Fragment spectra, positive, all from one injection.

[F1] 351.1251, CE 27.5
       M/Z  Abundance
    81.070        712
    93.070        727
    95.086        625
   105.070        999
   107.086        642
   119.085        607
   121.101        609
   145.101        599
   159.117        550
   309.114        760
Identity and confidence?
Mass differences fit C2H2O to 309.114. Fragments with one fitting formula: 159.117 C12H15+, 145.101 C11H13+, 121.101 C9H13+, 119.085 C9H11+, 107.086 C8H11+, 105.070 C8H9+, 95.086 C7H11+, 93.070 C7H9+, 81.070 C6H9+. No formula scored well. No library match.

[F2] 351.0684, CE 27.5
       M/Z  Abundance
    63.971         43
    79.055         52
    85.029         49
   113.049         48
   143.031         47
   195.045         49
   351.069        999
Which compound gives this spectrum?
Tentative composition C14H16NaO9+. Estimated probability 0.68.
Assigned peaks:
  79.055 C6H7+
  85.029 C4H5O2+
  143.031 C4H8NaO4+
  195.045 C13H7O2+
  351.069 precursor

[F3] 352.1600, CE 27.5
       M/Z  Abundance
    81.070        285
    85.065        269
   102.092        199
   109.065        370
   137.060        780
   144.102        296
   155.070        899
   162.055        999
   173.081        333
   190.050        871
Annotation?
Tentative composition C14H26NO9+. Estimated probability 0.90.
Assigned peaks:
  81.070 C6H9+
  85.065 C5H9O+
  109.065 C7H9O+
  137.060 C8H9O2+
  155.070 C8H11O3+
  162.055 C9H8NO2+
  173.081 C8H13O4+
  190.050 C10H8NO3+

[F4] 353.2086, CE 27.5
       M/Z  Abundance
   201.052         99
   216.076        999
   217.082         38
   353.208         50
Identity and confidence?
Tentative composition C21H30NaO3+. Estimated probability 0.58.
Assigned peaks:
  201.052 C10H10NaO3+
  216.076 C11H13NaO3+•
  353.208 precursor

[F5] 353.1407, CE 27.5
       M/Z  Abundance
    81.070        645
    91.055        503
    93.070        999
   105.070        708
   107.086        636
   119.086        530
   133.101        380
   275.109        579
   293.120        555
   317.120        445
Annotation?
Mass differences fit 2 H2O to 317.120, C2H4O2 to 293.120. Fragments with one fitting formula: 133.101 C10H13+, 119.086 C9H11+, 107.086 C8H11+, 105.070 C8H9+, 93.070 C7H9+, 91.055 C7H7+, 81.070 C6H9+. No formula scored well. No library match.

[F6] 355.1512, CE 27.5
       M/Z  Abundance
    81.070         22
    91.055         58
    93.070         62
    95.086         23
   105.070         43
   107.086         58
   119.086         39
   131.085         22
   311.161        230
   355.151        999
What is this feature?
Tentative composition C19H24NaO5+. Estimated probability 0.85.
Assigned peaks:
  81.070 C6H9+
  91.055 C7H7+
  93.070 C7H9+
  95.086 C7H11+
  105.070 C8H9+
  107.086 C8H11+
  119.086 C9H11+
  131.085 C10H11+
  355.151 precursor

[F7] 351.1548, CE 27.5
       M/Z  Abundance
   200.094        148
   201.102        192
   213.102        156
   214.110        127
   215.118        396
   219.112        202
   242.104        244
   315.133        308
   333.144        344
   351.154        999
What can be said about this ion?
Ion C17H23N2O6+, likely [M+H]+ of C17H22N2O6; structure open. Estimated probability 0.80.
Assigned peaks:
  200.094 C12H12N2O+•
  201.102 C12H13N2O+
  213.102 C13H13N2O+
  214.110 C13H14N2O+•
  215.118 C13H15N2O+
  219.112 C12H15N2O2+
  242.104 C14H14N2O2+•
  333.144 C17H21N2O5+
  351.154 precursor

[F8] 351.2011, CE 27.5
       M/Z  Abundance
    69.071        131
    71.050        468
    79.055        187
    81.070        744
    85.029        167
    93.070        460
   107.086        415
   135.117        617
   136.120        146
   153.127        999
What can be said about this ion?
Ion C16H31O8+, likely [M+H]+ of C16H30O8; structure open. Estimated probability 0.72.
Assigned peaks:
  69.071 C5H9+
  71.050 C4H7O+
  79.055 C6H7+
  81.070 C6H9+
  85.029 C4H5O2+
  93.070 C7H9+
  107.086 C8H11+
  135.117 C10H15+
  153.127 C10H17O+

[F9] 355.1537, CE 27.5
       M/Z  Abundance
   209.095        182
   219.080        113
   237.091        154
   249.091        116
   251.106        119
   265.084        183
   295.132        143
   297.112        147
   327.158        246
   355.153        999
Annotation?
Mass differences fit C6H10O4 to 209.095. No formula scored well. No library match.

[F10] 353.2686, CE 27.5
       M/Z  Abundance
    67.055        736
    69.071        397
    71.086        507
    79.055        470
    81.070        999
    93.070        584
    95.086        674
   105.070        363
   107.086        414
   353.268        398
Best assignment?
Tentatively the lipid MG 18:3 (C21H36O4, [M+H]+). Estimated probability 0.56.
Assigned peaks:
  67.055 C5H7+
  69.071 C5H9+
  71.086 C5H11+
  79.055 C6H7+
  81.070 C6H9+
  93.070 C7H9+
  95.086 C7H11+
  105.070 C8H9+
  107.086 C8H11+
  353.268 precursor

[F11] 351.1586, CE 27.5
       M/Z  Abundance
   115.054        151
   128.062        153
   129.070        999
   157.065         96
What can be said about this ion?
Formula candidates: C22H23O4+ 0.69; C14H27N2O6S+ 0.28. If C22H23O4+: fragment formulas: 157.065 C11H9O+, 129.070 C10H9+, 115.054 C9H7+. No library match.

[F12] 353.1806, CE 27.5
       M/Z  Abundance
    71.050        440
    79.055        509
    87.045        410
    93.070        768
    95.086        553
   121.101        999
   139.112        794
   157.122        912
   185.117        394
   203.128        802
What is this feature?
Tentative composition C15H29O9+. Estimated probability 0.78.
Assigned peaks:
  71.050 C4H7O+
  79.055 C6H7+
  87.045 C4H7O2+
  93.070 C7H9+
  95.086 C7H11+
  121.101 C9H13+
  139.112 C9H15O+
  157.122 C9H17O2+
  185.117 C10H17O3+
  203.128 C10H19O4+

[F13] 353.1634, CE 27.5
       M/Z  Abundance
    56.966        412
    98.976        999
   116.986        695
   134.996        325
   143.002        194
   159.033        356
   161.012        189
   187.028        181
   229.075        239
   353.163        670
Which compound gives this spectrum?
Reads as calcium adduct ion (CaC17H29O5+). Estimated probability 0.60.

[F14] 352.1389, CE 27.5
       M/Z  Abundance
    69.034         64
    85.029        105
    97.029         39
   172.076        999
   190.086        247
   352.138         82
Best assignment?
Ion C17H22NO7+, likely [M+H]+ of C17H21NO7; structure open. Estimated probability 0.89.
Assigned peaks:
  69.034 C4H5O+
  85.029 C4H5O2+
  172.076 C11H10NO+
  190.086 C11H12NO2+
  352.138 precursor

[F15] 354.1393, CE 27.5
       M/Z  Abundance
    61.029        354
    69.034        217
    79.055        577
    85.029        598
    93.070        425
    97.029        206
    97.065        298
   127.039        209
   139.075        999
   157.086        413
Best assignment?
Tentative composition C13H24NO10+. Estimated probability 0.81.
Assigned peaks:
  61.029 C2H5O2+
  69.034 C4H5O+
  79.055 C6H7+
  85.029 C4H5O2+
  93.070 C7H9+
  97.029 C5H5O2+
  97.065 C6H9O+
  127.039 C6H7O3+
  139.075 C8H11O2+
  157.086 C8H13O3+

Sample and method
Study organism: Illicium henryi
Instrument: Q Exactive
Study: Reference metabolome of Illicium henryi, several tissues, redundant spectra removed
